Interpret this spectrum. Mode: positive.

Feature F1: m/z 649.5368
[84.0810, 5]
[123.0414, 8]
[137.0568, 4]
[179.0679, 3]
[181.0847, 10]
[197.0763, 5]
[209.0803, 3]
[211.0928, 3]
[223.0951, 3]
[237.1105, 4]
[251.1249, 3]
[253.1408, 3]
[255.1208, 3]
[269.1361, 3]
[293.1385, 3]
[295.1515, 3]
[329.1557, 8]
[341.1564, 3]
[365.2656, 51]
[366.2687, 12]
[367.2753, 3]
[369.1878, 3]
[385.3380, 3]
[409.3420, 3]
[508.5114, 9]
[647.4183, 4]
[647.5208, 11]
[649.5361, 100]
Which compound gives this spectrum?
C38H74NaO6+; most likely C38H74O6 as [M+Na]+. No structure assigned. Likely class: Fatty Acyls. (p = 0.89). Elutes at 10.0 min.
Peak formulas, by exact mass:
- 211.0928 = C9H16NaO4+
- 251.1249 = C12H20NaO4+
- 253.1408 = C12H22NaO4+
- 269.1361 = C12H22NaO5+
- 365.2656 = C20H38NaO4+
- 649.5361 = C38H74NaO6+ precursor
Possible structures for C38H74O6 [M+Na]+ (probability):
- (1,2-dihydroxy-1-octadecanoyloxyethyl) octadecanoate, CCCCCCCCCCCCCCCCCC(=O)OC(O)(CO)OC(=O)CCCCCCCCCCCCCCCCC 26%
- CCCCCCCCCCCCCCCCCC(=O)OC(O)C(O)OC(=O)CCCCCCCCCCCCCCCCC (in silico) 3%
- something else 71%

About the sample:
Organism or sample type: Ceratotherium simum simum
MS platform: maXis
Preparation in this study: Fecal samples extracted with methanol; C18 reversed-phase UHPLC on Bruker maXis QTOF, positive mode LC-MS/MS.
Extract: methanol
Material: feces
Method: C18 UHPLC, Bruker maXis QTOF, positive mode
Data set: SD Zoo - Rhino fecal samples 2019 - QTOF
Keywords: rhino, transition, fecal metabolome
MassIVE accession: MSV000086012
